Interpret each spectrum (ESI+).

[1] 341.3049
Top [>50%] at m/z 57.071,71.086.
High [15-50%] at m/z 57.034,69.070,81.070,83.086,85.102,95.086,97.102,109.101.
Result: By mass alone: 109.101 C8H13+, 95.086 C7H11+, 85.102 C6H13+, 81.070 C6H9+, 71.086 C5H11+. Formula: undetermined. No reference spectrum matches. tR 404 s.

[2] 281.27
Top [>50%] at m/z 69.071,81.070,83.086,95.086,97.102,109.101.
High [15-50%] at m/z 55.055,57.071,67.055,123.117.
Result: By mass alone: 81.070 C6H9+. Formula: undetermined. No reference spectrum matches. tR 404 s.

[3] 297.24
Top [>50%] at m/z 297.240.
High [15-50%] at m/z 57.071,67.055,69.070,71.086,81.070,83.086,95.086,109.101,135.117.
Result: By mass alone: 95.086 C7H11+, 83.086 C6H11+, 81.070 C6H9+, 71.086 C5H11+, 69.070 C5H9+. Formula: undetermined. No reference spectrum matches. tR 405 s.

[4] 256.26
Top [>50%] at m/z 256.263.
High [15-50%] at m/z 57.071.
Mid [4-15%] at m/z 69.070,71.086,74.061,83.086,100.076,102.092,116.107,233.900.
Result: Formula: undetermined. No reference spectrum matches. tR 405 s.

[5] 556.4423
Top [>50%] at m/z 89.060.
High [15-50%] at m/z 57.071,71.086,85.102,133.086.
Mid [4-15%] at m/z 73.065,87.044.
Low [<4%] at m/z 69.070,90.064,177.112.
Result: By mass alone: 133.086 C6H13O3+, 89.060 C4H9O2+, 87.044 C4H7O2+, 85.102 C6H13+, 73.065 C4H9O+. Possible markers: 133.086 (polyethylene glycol unit), 89.060 (polyethylene glycol unit). Formula: undetermined. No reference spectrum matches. tR 405 s.

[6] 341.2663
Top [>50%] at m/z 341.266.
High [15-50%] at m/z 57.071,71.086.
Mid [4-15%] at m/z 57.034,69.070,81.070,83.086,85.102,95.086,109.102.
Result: By mass alone: 95.086 C7H11+, 85.102 C6H13+, 83.086 C6H11+, 81.070 C6H9+, 71.086 C5H11+. Formula: undetermined. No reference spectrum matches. tR 405 s.

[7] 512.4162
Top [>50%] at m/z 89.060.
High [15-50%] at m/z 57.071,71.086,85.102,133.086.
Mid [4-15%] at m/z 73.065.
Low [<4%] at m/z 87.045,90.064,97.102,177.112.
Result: By mass alone: 133.086 C6H13O3+, 89.060 C4H9O2+, 85.102 C6H13+, 73.065 C4H9O+, 71.086 C5H11+. Possible markers: 133.086 (polyethylene glycol unit), 89.060 (polyethylene glycol unit). Formula: undetermined. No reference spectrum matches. tR 406 s.

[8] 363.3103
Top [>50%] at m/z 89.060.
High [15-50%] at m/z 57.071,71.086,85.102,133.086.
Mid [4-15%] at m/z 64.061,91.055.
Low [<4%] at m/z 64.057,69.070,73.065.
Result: By mass alone: 133.086 C6H13O3+, 91.055 C7H7+, 89.060 C4H9O2+, 85.102 C6H13+. Possible markers: 133.086 (polyethylene glycol unit), 89.060 (polyethylene glycol unit). Formula: undetermined. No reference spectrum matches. tR 407 s.

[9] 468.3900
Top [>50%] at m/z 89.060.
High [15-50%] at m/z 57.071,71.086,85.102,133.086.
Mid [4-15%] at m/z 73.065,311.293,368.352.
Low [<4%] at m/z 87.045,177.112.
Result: By mass alone: 133.086 C6H13O3+, 89.060 C4H9O2+, 85.102 C6H13+, 73.065 C4H9O+. Possible markers: 133.086 (polyethylene glycol unit), 89.060 (polyethylene glycol unit). Formula: undetermined. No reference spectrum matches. tR 407 s.

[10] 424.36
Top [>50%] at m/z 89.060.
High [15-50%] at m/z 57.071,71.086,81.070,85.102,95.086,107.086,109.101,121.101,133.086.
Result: By mass alone: 133.086 C6H13O3+, 109.101 C8H13+, 95.086 C7H11+, 89.060 C4H9O2+, 81.070 C6H9+. Possible markers: 133.086 (polyethylene glycol unit), 89.060 (polyethylene glycol unit). Formula: undetermined. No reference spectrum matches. tR 407 s.

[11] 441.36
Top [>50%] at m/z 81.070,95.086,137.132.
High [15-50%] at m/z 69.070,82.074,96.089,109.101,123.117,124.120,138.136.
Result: By mass alone: 137.132 C10H17+, 123.117 C9H15+, 109.101 C8H13+, 95.086 C7H11+, 81.070 C6H9+. Formula: undetermined. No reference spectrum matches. tR 408 s.

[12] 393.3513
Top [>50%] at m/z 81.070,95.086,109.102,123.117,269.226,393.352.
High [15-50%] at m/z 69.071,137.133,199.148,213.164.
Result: By mass alone: 137.133 C10H17+, 123.117 C9H15+, 109.102 C8H13+, 95.086 C7H11+, 81.070 C6H9+. Formula: undetermined. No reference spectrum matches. tR 408 s.

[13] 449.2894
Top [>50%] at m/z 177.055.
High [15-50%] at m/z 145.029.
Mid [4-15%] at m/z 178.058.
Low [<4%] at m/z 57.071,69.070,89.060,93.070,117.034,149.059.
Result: Formula: undetermined. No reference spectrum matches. tR 408 s.

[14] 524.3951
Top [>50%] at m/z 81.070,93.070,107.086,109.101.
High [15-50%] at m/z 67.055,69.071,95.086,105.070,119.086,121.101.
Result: By mass alone: 109.101 C8H13+, 107.086 C8H11+, 105.070 C8H9+, 93.070 C7H9+, 81.070 C6H9+. Formula: undetermined. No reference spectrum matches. tR 408 s.

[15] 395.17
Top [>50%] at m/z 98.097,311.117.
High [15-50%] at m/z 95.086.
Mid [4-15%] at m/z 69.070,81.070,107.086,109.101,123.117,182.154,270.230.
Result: By mass alone: 123.117 C9H15+, 109.101 C8H13+, 98.097 C6H12N+, 95.086 C7H11+, 81.070 C6H9+. Formula: undetermined. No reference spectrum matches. tR 409 s.

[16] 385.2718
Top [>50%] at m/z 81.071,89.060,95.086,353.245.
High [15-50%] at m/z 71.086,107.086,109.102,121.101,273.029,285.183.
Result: By mass alone: 121.101 C9H13+, 107.086 C8H11+, 95.086 C7H11+, 89.060 C4H9O2+, 71.086 C5H11+. Possible markers: 89.060 (polyethylene glycol unit). Formula: undetermined. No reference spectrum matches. tR 412 s.

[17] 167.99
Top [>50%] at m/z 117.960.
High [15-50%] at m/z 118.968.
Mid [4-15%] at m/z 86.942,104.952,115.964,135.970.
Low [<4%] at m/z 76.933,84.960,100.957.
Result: Reads as inorganic or metal-containing ion. Confidence 0.80. tR 412 s.

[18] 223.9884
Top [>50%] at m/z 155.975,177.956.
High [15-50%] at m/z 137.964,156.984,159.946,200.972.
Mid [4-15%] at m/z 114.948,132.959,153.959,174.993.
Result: Reads as inorganic or metal-containing ion. Confidence 0.80. tR 412 s.

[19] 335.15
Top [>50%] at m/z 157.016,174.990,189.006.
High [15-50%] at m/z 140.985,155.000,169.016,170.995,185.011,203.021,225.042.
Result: Likely nickel adduct ion: NiC16H27N3O+. Confidence 0.84. tR 414 s.

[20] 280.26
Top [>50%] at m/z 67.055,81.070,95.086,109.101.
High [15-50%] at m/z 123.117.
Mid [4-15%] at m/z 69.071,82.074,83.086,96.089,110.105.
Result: Formula: undetermined. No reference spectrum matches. tR 414 s.

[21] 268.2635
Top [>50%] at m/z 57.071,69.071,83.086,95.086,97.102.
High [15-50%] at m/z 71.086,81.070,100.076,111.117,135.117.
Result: By mass alone: 111.117 C8H15+, 97.102 C7H13+, 95.086 C7H11+, 83.086 C6H11+, 81.070 C6H9+. Formula: undetermined. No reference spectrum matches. tR 414 s.

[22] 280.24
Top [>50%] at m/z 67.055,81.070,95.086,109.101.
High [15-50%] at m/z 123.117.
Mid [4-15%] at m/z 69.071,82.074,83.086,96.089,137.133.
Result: By mass alone: 137.133 C10H17+, 123.117 C9H15+, 109.101 C8H13+, 95.086 C7H11+, 81.070 C6H9+. Formula: undetermined. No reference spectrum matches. tR 414 s.

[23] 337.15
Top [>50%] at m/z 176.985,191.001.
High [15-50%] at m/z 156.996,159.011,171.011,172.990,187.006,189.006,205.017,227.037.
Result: Formula: undetermined. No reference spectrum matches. tR 414 s.

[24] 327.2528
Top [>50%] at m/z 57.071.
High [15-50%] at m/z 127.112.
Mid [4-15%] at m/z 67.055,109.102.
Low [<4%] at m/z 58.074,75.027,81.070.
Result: By mass alone: 127.112 C8H15O+, 109.102 C8H13+. Formula: undetermined. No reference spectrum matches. tR 415 s.

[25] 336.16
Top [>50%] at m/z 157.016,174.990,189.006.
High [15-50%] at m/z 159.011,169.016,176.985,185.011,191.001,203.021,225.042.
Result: Reads as metal adduct ion. Confidence 0.64. tR 415 s.

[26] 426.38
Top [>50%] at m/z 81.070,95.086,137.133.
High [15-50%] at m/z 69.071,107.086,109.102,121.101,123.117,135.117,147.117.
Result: By mass alone: 137.133 C10H17+, 123.117 C9H15+, 109.102 C8H13+, 95.086 C7H11+, 81.070 C6H9+. Formula: undetermined. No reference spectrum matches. tR 416 s.

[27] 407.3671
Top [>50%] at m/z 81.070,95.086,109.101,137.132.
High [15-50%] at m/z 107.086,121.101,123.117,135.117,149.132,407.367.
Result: By mass alone: 137.132 C10H17+, 121.101 C9H13+, 109.101 C8H13+, 95.086 C7H11+, 81.070 C6H9+. Formula: undetermined. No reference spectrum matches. tR 416 s.

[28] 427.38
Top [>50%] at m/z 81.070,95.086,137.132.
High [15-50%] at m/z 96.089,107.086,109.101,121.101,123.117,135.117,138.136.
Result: By mass alone: 137.132 C10H17+, 123.117 C9H15+, 109.101 C8H13+, 95.086 C7H11+, 81.070 C6H9+. Formula: undetermined. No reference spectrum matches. tR 416 s.

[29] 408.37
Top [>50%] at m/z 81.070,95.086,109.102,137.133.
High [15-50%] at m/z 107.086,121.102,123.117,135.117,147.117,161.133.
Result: Ion formula C30H47+; adduct and structure open. The selected precursor is its M+1 isotope peak. Confidence 0.94. tR 416 s.

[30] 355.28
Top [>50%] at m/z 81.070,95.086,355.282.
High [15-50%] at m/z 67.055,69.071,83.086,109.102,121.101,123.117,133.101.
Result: By mass alone: 121.101 C9H13+, 109.102 C8H13+, 95.086 C7H11+, 83.086 C6H11+, 81.070 C6H9+. Formula: undetermined. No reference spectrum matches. tR 419 s.

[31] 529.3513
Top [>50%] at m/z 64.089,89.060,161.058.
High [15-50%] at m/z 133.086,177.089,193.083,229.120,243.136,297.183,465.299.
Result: By mass alone: 133.086 C6H13O3+. Possible markers: 133.086 (polyethylene glycol unit). Formula: undetermined. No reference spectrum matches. tR 419 s.

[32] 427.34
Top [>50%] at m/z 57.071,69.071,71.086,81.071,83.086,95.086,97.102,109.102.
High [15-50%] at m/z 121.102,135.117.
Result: By mass alone: 135.117 C10H15+, 121.102 C9H13+, 109.102 C8H13+, 97.102 C7H13+, 95.086 C7H11+. Formula: undetermined. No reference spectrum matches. tR 419 s.

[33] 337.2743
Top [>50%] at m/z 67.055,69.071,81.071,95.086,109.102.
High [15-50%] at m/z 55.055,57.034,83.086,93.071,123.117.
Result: By mass alone: 123.117 C9H15+, 109.102 C8H13+. Formula: undetermined. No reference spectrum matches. tR 420 s.

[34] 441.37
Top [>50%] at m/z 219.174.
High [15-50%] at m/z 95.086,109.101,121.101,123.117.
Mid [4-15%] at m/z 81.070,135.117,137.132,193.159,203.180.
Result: By mass alone: 135.117 C10H15+, 123.117 C9H15+, 121.101 C9H13+, 109.101 C8H13+, 95.086 C7H11+. Formula: undetermined. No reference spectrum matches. tR 423 s.

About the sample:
Species: Euphorbiaceae
Mass spectrometer: Q-Exactive Plus
Preparation in this study: Crude EtOAc extracts of plant material; LC-MS/MS on Q-Exactive Plus, data-dependent MS2, positive ionisation.
Method: Q-Exactive Plus, ddMS2, positive mode
Setting: New Caledonia
Material: plant crude extract
Extract: ethyl acetate
Title: New Caledonian Euphorbiaceae part2
Accession: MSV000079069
